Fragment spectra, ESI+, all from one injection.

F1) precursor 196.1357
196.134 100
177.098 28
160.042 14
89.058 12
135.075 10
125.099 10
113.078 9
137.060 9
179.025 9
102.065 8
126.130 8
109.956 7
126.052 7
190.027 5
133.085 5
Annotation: No annotation. Retention time: 115 s.

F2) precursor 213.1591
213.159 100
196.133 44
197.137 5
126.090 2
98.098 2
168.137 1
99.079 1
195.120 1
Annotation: Ion C11H21N2O2+, likely [M+H]+ of C11H20N2O2; structure open. Retention time: 116 s.
Fragment ions: 126.090 C7H12NO+ loss of C4H9NO | 196.133 C11H18NO2+ loss of NH3 | 213.159 C11H21N2O2+ (precursor)

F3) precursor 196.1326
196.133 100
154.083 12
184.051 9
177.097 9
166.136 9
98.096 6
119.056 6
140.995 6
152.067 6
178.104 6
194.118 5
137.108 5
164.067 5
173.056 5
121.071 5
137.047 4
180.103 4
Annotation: Best ion formula, uncertain: C11H18NO2+. Retention time: 117 s.

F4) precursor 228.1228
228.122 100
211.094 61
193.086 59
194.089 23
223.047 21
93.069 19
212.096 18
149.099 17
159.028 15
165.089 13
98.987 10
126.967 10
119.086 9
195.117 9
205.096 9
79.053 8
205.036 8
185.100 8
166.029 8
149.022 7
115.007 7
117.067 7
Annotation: Best ion formula, uncertain: C11H18NO4+. Retention time: 117 s.

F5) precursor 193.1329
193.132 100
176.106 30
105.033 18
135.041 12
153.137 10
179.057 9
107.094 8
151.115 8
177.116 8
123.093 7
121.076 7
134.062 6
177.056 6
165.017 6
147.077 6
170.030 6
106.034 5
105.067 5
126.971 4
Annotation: Ion C11H17N2O+, likely [M+H]+ of C11H16N2O; structure open. Retention time: 118 s.

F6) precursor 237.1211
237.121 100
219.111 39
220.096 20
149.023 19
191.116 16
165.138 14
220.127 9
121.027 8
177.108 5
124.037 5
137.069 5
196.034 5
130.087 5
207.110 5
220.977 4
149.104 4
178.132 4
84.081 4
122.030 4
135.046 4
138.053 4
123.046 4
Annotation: Neutral losses: CH2O to 207.110, CH2O2 to 191.116. Small ions: 165.138 C10H17N2+, 84.081 C5H10N+. Retention time: 118 s.

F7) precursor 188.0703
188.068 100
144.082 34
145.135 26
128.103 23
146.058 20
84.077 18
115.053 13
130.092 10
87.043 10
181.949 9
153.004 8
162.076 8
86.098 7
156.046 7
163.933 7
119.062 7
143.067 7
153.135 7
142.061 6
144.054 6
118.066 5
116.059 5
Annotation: Small ions: 115.053 C9H7+. Retention time: 119 s.

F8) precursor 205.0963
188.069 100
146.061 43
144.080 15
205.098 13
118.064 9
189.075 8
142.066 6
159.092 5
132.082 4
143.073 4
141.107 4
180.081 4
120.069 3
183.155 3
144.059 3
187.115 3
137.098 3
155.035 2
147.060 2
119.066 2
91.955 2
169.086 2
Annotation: Likely Tryptophan, NC(Cc1c[nH]c2ccccc12)C(=O)O (C11H12N2O2, [M+H]+). A better scan would help confirm this. Retention time: 119 s.
Chance of each structure for C11H12N2O2 [M+H]+: Tryptophan, NC(Cc1c[nH]c2ccccc12)C(=O)O, p=84% | something else, p=16%
Fragment ions: 118.064 C8H8N+ from *c1c[nH]c2ccccc12 | 144.080 C10H10N+ loss of CH3NO2 | 188.069 C11H10NO2+ loss of NH3 | 205.098 C11H13N2O2+ (precursor)

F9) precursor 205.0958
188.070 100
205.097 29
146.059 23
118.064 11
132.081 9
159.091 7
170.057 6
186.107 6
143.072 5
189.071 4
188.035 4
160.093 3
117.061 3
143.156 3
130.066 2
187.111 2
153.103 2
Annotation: Tentatively Tryptophan, NC(Cc1c[nH]c2ccccc12)C(=O)O (C11H12N2O2, [M+H]+). A better scan would help confirm this. Retention time: 120 s.
Chance of each structure for C11H12N2O2 [M+H]+: Tryptophan, NC(Cc1c[nH]c2ccccc12)C(=O)O, p=65% | something else, p=35%
Fragment ions: 118.064 C8H8N+ loss of C3H5NO2 | 146.059 C9H8NO+ loss of C2H5NO | 159.091 C10H11N2+ loss of CH2O2 | 188.070 C11H10NO2+ loss of NH3 | 205.097 C11H13N2O2+ (precursor)

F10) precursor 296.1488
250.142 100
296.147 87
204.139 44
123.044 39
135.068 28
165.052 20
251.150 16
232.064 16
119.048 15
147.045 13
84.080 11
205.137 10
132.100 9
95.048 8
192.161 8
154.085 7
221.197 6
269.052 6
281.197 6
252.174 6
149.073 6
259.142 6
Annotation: [M+H]+ of C15H21NO5; a weak lead is CC(C)CC(NC(Cc1ccc(O)cc1)C(=O)O)C(=O)O or something close to it. Retention time: 120 s.
Chance of each structure for C15H21NO5 [M+H]+: CC(C)CC(NC(Cc1ccc(O)cc1)C(=O)O)C(=O)O, p=10% | something else, p=90%
Fragment ions: 84.080 C5H10N+ | 95.048 C6H7O+ | 119.048 C8H7O+ | 123.044 C7H7O2+ | 135.068 C8H9NO+• | 154.085 C8H12NO2+ | 165.052 C9H9O3+ | 250.142 C14H20NO3+ loss of CH2O2 | 251.150 C14H21NO3+• | 296.147 C15H22NO5+ (precursor)

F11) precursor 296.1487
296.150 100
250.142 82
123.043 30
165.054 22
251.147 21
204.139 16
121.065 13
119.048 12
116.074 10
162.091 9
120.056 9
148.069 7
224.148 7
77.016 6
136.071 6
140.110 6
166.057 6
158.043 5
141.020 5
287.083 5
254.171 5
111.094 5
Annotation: Neutral losses: CH2O2 to 250.142. Tentative formulas, best first: C15H22NO5+ (score 0.83, explains 46%). The first would be C15H21NO5 as [M+H]+. If C15H22NO5+: peaks explained: 250.142 C14H20NO3+, 165.054 C9H9O3+, 162.091 C10H12NO+, 123.043 C7H7O2+, 119.048 C8H7O+. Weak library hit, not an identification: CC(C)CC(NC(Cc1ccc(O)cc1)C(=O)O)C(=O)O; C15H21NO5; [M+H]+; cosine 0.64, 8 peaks. Retention time: 121 s.

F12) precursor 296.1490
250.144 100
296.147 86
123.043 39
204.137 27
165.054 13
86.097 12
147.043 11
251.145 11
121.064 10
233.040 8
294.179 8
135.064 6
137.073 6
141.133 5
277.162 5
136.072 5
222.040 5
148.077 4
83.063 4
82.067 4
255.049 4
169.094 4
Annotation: Ion formula C15H22NO5+; adduct and structure open. Retention time: 122 s.

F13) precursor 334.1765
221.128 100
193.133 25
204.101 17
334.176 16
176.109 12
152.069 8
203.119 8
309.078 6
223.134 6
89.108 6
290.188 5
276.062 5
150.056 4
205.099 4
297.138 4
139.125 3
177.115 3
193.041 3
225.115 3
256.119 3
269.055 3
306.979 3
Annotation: Small ions: 89.108 C4H13N2+. Tentative formulas, best first: C15H29NO5P+ (score 0.17, explains 49%). Retention time: 122 s.

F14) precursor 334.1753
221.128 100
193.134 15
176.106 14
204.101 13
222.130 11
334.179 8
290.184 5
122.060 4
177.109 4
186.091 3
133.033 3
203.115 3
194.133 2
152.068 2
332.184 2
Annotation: Tentative formulas, best first: C17H24N3O4+ (score 0.57, explains 55%). The first would be C17H23N3O4 as [M+H]+. If C17H24N3O4+: peaks explained: 290.184 C16H24N3O2+, 221.128 C12H17N2O2+, 204.101 C12H14NO2+, 176.106 C11H14NO+. Retention time: 124 s.

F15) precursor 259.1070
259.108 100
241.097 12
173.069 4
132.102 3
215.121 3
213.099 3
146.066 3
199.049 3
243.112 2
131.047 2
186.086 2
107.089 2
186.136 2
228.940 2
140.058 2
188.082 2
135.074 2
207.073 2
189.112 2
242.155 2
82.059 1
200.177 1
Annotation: Best ion formula, uncertain: C14H15N2O3+. Retention time: 125 s.

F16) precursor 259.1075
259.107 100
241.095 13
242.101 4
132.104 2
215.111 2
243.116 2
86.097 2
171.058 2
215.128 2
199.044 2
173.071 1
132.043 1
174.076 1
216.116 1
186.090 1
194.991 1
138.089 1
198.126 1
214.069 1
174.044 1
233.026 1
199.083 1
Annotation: Best ion formula, uncertain: C14H15N2O3+. Retention time: 127 s.

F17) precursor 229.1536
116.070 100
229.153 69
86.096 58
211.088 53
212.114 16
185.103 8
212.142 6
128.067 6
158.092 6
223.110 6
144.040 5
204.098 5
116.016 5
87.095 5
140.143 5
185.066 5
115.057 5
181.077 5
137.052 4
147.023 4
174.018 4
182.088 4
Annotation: Ion C11H21N2O3+, likely [M+H]+ of C11H20N2O3; structure open. Retention time: 127 s.
Chance of each structure for C11H20N2O3 [M+H]+: H-Ile-Pro-OH, CCC(C)C(N)C(=O)N1CCCC1C(=O)O, p=14% | Leucylproline, CC(C)CC(N)C(=O)N1CCCC1C(=O)O, p=11% | something else, p=75%
Fragment ions: 86.096 C5H12N+ | 116.070 C5H10NO2+ | 229.153 C11H21N2O3+ (precursor)

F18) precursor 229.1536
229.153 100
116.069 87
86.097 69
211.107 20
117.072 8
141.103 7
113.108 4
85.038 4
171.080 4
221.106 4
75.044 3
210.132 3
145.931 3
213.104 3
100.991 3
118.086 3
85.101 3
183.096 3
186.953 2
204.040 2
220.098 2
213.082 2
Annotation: Ion C11H21N2O3+, likely [M+H]+ of C11H20N2O3; structure open. A better scan would help confirm this. Retention time: 128 s.
Chance of each structure for C11H20N2O3 [M+H]+: H-Ile-Pro-OH, CCC(C)C(N)C(=O)N1CCCC1C(=O)O, p=16% | Leucylproline, CC(C)CC(N)C(=O)N1CCCC1C(=O)O, p=12% | something else, p=72%
Fragment ions: 86.097 C5H12N+ | 116.069 C5H10NO2+ | 229.153 C11H21N2O3+ (precursor)

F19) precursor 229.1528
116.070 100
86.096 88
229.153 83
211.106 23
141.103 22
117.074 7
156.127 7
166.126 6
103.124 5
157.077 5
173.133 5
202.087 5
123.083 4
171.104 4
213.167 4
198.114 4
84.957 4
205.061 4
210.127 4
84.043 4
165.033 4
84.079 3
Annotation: Ion C11H21N2O3+, likely [M+H]+ of C11H20N2O3; structure open. A better scan would help confirm this. Retention time: 129 s.
Fragment ions: 86.096 C5H12N+ | 116.070 C5H10NO2+ | 229.153 C11H21N2O3+ (precursor)

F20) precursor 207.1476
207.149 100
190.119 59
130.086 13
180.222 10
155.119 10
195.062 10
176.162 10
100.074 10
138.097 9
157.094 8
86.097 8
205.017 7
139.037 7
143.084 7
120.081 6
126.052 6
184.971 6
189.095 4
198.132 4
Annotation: Ion formula C12H19N2O+; adduct and structure open. A better scan would help confirm this. Retention time: 130 s.

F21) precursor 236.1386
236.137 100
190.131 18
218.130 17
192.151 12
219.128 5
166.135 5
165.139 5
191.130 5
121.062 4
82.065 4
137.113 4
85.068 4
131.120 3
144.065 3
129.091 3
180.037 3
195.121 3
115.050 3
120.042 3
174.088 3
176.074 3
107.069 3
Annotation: Best ion formula, uncertain: C12H18N3O2+. Retention time: 131 s.

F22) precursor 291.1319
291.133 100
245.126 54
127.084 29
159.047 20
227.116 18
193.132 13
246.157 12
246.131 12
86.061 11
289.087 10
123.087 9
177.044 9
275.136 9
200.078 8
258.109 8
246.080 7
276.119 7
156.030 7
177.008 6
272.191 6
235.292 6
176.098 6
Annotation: Best ion formula, uncertain: C15H19N2O4+. A better scan would help confirm this. Retention time: 131 s.

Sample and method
Source: Homo sapiens
MS platform: maXis
Study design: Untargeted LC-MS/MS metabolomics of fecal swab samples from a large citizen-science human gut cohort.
Material: feces
Clinical group: unhealthy (not otherwise specified)
Extract: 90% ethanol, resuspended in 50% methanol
Dataset: AmericanGut3K dataset
Tags: Fecal
